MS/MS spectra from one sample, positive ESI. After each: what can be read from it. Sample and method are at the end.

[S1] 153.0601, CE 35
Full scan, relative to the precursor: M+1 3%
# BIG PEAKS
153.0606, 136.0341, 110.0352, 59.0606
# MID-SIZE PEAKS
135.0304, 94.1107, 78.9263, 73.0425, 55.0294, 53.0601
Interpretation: The ion is C5H6N5O+. What was isolated is the M+1 isotope of that ion. Observed at 294 s.

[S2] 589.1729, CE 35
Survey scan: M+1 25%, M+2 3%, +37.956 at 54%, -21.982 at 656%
# BIG PEAKS
306.0821, 174.0393 [C5H5N5NaO+]
# SMALL PEAKS
385.7026, 276.7358, 154.1239, 55.9816
Interpretation: Tentatively Guanosine, Nc1nc2c(ncn2C2OC(CO)C(O)C2O)c(=O)[nH]1 or a related isomer (C10H13N5O5, [2M+Na]+). This ion alone may not settle the call. Observed at 294 s.

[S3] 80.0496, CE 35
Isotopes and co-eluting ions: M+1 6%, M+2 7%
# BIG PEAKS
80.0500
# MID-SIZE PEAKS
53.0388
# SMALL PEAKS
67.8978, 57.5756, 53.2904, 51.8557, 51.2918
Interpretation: The ion is C5H6N+. This scan alone may not settle the call. Observed at 294 s.

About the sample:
Source: Vibrio cholerae
Instrument: Thermo Fusion Orbitrap
Strain: N16961 background
Material: bacterial cells
Method: hilic pos
This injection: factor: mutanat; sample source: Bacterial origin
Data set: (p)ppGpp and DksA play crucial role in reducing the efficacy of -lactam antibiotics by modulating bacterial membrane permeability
